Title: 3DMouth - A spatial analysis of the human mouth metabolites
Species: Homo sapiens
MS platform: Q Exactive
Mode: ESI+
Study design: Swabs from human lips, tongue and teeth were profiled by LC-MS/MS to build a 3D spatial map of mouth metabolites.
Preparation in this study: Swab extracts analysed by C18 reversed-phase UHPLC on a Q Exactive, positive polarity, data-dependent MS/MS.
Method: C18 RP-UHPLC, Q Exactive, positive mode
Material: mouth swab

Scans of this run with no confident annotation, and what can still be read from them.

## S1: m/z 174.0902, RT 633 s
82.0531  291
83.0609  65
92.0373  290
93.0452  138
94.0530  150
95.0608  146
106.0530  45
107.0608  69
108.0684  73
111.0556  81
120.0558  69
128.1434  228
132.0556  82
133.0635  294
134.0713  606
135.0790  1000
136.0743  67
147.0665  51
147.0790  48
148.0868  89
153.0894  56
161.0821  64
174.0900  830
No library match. No formula scored well. By mass alone: 132.0556 C7H6N3+, 107.0608 C6H7N2+.

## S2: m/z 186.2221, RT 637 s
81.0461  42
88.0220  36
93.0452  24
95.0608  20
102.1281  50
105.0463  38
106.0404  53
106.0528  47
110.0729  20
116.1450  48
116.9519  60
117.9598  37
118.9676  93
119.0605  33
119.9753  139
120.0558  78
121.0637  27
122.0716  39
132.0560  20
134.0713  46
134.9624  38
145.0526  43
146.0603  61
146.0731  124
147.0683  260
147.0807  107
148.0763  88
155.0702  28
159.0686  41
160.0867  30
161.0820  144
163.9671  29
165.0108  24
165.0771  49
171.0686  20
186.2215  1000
Tentative composition C12H28N+. Possibly formed in the source.

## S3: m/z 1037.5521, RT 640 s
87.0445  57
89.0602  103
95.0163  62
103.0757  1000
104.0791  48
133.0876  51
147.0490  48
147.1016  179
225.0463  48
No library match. No formula scored well. By mass alone: 89.0602 C4H9O2+, 87.0445 C4H7O2+.

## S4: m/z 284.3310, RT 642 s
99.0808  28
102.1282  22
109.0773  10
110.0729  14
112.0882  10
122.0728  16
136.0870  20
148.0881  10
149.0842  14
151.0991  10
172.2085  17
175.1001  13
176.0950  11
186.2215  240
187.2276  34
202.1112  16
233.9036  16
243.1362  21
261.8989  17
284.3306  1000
Tentative composition C19H42N+. This scan alone may not settle the call. Confidence 0.81.
Fragment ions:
- 102.1282 C6H16N+
- 186.2215 C12H28N+
- 284.3306 C19H42N+ (precursor)

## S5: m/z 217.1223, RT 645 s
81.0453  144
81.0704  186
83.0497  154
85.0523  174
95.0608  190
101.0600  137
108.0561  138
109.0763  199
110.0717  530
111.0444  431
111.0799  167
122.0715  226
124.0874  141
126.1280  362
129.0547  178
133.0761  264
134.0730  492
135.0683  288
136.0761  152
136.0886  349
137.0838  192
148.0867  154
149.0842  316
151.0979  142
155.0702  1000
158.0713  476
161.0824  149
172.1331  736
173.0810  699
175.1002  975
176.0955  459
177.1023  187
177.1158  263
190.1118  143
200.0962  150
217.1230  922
Tentative composition C14H17O2+. The call may need more than this one scan. Some main peaks are unassigned, so the spectrum may be mixed.

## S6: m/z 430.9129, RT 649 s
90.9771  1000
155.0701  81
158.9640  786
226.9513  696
Likely inorganic or metal-containing ion. Confidence 0.80.

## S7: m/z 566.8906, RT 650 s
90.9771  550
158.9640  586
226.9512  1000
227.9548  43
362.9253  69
Likely inorganic or metal-containing ion. Confidence 0.80.

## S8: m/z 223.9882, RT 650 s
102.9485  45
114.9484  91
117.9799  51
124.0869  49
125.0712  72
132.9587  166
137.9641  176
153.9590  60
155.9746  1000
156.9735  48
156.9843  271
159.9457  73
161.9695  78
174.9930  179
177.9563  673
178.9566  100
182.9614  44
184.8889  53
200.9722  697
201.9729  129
Likely inorganic or metal-containing ion. Confidence 0.80.

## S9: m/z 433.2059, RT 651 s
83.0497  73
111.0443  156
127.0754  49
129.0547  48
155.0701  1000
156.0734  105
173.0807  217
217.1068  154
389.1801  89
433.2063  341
[M+H]+ of C20H32O10; best candidate, uncertain: 1,4,7,14,17,20-hexaoxacyclohexacosane-8,13,21,26-tetrone, O=C1CCCCC(=O)OCCOCCOC(=O)CCCCC(=O)OCCOCCO1. Likely class: Carboxylic acids and derivatives. Confidence 0.67.
Fragment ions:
- 83.0497 C5H7O+
- 111.0443 C6H7O2+
- 127.0754 C7H11O2+
- 129.0547 C6H9O3+
- 217.1068 C10H17O5+
- 389.1801 C18H29O9+
- 433.2063 C20H33O10+ (precursor)
Ranked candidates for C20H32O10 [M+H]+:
- 1,4,7,14,17,20-hexaoxacyclohexacosane-8,13,21,26-tetrone, O=C1CCCCC(=O)OCCOCCOC(=O)CCCCC(=O)OCCOCCO1, p=67%
- not listed, p=33%

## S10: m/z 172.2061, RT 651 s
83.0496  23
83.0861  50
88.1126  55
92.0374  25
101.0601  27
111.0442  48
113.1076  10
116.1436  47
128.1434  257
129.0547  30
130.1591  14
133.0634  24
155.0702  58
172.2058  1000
Ion C11H26N+, likely [M+H]+ of C11H25N; structure open. Confidence 0.84.
Fragment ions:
- 83.0861 C6H11+
- 88.1126 C5H14N+
- 116.1436 C7H18N+
- 128.1434 C8H18N+
- 130.1591 C8H20N+
- 172.2058 C11H26N+ (precursor)

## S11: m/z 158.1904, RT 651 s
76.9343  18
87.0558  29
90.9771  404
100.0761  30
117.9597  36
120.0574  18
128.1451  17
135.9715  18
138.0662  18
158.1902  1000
Likely inorganic or metal-containing ion. This scan alone may not settle the call. Confidence 0.74.

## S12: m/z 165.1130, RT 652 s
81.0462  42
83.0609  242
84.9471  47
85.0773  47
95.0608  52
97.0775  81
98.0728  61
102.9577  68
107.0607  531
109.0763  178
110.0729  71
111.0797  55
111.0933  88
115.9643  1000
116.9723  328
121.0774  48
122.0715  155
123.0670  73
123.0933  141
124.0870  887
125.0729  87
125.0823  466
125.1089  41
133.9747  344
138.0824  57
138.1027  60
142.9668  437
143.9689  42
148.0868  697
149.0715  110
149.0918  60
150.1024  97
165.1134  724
Tentative composition C8H13N4+. Confidence 0.85.
Fragment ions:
- 83.0609 C4H7N2+
- 85.0773 C4H9N2+
- 95.0608 C5H7N2+
- 107.0607 C6H7N2+
- 109.0763 C6H9N2+
- 122.0715 C6H8N3+
- 123.0670 C5H7N4+
- 124.0870 C6H10N3+
- 125.0823 C5H9N4+
- 138.1027 C7H12N3+
- 148.0868 C8H10N3+
- 165.1134 C8H13N4+ (precursor)

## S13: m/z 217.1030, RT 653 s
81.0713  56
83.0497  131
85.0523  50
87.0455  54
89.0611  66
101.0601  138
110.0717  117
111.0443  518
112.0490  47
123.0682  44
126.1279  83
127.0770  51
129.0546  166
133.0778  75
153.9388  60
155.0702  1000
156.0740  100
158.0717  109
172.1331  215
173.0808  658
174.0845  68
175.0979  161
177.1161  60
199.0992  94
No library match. No formula scored well. By mass alone: 83.0497 C5H7O+.

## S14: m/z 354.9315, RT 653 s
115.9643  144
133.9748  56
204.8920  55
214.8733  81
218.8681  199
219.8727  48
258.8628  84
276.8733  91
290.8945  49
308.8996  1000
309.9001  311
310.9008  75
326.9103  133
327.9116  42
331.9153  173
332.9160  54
Likely inorganic or metal-containing ion. Confidence 0.80.

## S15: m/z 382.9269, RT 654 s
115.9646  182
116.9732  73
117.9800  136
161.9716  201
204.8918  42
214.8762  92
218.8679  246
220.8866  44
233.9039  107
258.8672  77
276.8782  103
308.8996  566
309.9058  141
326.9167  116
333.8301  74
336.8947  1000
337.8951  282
Likely inorganic or metal-containing ion. Confidence 0.80.

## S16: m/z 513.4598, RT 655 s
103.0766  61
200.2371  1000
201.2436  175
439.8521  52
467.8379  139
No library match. Formula candidates: C30H61N2O4+ 0.21. By mass alone: 103.0766 C5H11O2+.
